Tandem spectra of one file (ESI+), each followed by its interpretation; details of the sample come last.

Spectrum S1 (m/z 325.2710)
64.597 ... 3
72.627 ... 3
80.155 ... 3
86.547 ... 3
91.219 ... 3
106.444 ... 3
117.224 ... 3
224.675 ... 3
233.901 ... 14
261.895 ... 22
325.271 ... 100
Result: Ion formula C18H38NaO3+; adduct and structure open. This ion alone may not settle the call. Observed at 7.8 min.

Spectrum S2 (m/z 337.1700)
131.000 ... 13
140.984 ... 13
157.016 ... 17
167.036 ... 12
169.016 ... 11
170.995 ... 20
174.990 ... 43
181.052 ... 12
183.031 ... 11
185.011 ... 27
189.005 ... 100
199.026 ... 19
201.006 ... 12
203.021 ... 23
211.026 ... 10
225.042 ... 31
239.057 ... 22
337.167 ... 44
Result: Reads as nickel adduct ion (NiC15H35O2S+). Observed at 7.8 min.

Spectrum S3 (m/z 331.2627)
67.054 ... 10 "C5H7+"
79.054 ... 6 "C6H7+"
81.070 ... 20 "C6H9+"
91.055 ... 9 "C7H7+"
95.085 ... 19 "C7H11+"
105.070 ... 6 "C8H9+"
107.085 ... 6 "C8H11+"
109.101 ... 9 "C8H13+"
119.085 ... 9 "C9H11+"
121.102 ... 10 "C9H13+"
123.117 ... 8 "C9H15+"
133.101 ... 7 "C10H13+ (loss of C12H22O2)"
135.117 ... 18 "C10H15+ (loss of C12H20O2)"
147.117 ... 17 "C11H15+ (loss of C11H20O2)"
161.133 ... 11 "C12H17+ (loss of C10H18O2)"
175.148 ... 9 "C13H19+ (loss of C9H16O2)"
249.184 ... 6 "C16H25O2+ (loss of C6H10)"
331.262 ... 100 "precursor"
Result: A weak lead: FA 22:4;O, C22H36O3, [M+H-H2O]+. Observed at 7.9 min.

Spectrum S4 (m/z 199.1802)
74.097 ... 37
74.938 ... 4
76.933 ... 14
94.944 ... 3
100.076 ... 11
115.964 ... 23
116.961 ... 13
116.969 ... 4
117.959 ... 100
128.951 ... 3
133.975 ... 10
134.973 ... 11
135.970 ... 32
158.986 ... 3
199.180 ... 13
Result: Likely formula C11H22N2O ([M+H]+, ion C11H23N2O+). Much of the strong signal is not assigned to this ion. Observed at 7.9 min.

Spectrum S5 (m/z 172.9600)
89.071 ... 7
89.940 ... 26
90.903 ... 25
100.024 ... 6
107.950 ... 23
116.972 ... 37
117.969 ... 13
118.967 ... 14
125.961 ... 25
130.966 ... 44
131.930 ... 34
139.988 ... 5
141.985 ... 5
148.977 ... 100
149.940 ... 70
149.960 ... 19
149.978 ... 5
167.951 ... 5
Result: Likely inorganic or metal-containing ion. Observed at 7.9 min.

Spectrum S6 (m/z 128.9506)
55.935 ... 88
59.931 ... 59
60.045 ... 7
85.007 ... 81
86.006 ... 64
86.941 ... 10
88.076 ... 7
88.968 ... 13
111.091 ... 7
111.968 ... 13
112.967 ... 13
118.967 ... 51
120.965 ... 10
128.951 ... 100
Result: Likely inorganic or metal-containing ion. Observed at 7.9 min.

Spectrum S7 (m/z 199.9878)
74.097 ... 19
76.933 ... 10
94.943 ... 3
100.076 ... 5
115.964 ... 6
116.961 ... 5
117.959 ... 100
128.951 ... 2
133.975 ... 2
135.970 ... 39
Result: Likely inorganic or metal-containing ion. Observed at 7.9 min.

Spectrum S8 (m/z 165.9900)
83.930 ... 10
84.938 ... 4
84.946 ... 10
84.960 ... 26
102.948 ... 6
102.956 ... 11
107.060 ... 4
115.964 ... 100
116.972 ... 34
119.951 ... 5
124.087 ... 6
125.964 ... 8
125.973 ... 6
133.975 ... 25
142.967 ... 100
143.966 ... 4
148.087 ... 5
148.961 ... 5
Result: Likely inorganic or metal-containing ion. Observed at 8.0 min.

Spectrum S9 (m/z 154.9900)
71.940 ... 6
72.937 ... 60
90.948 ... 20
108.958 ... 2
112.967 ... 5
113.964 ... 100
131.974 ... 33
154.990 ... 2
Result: Likely inorganic or metal-containing ion. Observed at 8.0 min.

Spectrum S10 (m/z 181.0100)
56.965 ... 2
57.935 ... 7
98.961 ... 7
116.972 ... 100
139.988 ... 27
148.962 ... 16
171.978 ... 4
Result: Likely inorganic or metal-containing ion. Observed at 8.1 min.

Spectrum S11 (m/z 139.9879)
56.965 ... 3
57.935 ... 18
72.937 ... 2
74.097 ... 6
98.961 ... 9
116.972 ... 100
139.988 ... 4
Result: Likely inorganic or metal-containing ion. A better scan would help confirm this. Observed at 8.1 min.

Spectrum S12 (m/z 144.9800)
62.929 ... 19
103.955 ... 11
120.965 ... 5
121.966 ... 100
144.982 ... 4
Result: Likely inorganic or metal-containing ion. A better scan would help confirm this. Observed at 8.2 min.

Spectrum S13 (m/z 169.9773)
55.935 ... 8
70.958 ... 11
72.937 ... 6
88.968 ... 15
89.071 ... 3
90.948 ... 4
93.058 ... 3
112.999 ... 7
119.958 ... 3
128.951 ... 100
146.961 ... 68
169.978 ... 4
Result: Likely inorganic or metal-containing ion. Observed at 8.2 min.

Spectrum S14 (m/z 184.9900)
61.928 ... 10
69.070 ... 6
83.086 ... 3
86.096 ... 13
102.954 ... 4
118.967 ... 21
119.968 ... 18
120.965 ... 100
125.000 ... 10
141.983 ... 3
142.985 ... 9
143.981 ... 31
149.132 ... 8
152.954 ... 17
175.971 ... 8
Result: Likely inorganic or metal-containing ion. Observed at 8.3 min.

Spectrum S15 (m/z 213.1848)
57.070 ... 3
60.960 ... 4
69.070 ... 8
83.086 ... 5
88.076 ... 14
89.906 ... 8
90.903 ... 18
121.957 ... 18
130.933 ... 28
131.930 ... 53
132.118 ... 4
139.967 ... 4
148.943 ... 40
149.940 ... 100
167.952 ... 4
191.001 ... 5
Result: Best ion formula, uncertain: C13H25O2+. Much of the strong signal is not assigned to this ion. Observed at 8.3 min.

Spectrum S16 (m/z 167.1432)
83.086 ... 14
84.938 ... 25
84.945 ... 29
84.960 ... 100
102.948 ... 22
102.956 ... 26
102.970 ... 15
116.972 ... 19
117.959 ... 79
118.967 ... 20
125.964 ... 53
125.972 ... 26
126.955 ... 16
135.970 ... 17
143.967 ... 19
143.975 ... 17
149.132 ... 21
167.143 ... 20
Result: Best ion formula, uncertain: C11H19O+. Much of the strong signal is not assigned to this ion. Observed at 8.3 min.

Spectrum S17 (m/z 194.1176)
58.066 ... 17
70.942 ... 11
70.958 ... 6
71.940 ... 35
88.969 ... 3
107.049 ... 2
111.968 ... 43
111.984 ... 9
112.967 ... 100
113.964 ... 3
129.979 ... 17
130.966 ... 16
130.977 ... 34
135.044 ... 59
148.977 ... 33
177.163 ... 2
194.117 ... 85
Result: Ion formula C11H16NO2+; adduct and structure open. Much of the strong signal is not assigned to this ion. Observed at 8.3 min.

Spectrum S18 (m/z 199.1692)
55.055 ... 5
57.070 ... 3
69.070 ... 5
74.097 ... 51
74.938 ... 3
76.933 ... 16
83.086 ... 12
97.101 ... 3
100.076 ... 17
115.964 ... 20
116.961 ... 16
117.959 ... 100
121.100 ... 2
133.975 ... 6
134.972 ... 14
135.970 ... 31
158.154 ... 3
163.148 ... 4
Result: Likely formula C12H22O2 ([M+H]+, ion C12H23O2+). Much of the strong signal is not assigned to this ion. Observed at 8.3 min.

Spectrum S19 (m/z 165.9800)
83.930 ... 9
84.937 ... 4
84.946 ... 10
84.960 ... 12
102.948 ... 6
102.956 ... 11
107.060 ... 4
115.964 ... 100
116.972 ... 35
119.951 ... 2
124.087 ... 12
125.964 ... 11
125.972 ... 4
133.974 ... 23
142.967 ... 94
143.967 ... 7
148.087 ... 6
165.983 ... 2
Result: Likely inorganic or metal-containing ion. Observed at 8.3 min.

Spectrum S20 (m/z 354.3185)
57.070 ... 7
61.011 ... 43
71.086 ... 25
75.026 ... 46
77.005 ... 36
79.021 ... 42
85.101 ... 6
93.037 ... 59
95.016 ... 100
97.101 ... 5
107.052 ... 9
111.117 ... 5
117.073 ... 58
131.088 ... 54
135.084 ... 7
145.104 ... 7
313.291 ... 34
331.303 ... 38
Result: No confident match or formula. Observed at 8.3 min.

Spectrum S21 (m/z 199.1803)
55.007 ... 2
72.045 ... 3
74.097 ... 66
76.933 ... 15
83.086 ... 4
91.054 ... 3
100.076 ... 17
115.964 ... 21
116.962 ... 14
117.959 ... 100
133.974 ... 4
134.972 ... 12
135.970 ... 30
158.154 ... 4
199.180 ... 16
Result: Likely formula C11H22N2O ([M+H]+, ion C11H23N2O+). Much of the strong signal is not assigned to this ion. Observed at 8.4 min.

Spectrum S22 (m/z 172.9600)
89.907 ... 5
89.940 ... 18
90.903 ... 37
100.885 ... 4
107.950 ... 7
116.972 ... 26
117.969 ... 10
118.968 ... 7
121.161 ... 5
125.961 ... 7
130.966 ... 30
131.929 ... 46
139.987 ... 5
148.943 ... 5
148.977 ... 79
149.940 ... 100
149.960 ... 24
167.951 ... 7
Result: Likely inorganic or metal-containing ion. Observed at 8.4 min.

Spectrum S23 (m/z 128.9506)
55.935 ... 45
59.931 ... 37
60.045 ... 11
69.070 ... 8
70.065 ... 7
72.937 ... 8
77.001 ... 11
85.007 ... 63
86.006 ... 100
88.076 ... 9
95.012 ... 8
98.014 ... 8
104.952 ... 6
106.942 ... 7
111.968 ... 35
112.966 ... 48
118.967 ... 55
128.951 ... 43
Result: Likely inorganic or metal-containing ion. A better scan would help confirm this. Observed at 8.4 min.

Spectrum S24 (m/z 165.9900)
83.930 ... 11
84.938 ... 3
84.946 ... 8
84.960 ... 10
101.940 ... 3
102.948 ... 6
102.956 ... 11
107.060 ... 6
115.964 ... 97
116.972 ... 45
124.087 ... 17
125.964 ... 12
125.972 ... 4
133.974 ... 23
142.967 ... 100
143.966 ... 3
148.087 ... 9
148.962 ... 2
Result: Likely inorganic or metal-containing ion. Observed at 8.5 min.

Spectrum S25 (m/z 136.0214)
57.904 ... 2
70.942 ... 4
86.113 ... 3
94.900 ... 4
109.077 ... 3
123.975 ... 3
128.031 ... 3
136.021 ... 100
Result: Likely inorganic or metal-containing ion. A better scan would help confirm this. Observed at 8.5 min.

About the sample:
Organism or sample type: Mus musculus
MS platform: Q Exactive
Extract: methanol-water (1:1)
Method: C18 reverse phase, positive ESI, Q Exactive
Material: vagina
Sex: female
Title: ABX 3D Mouse Plates 17-21
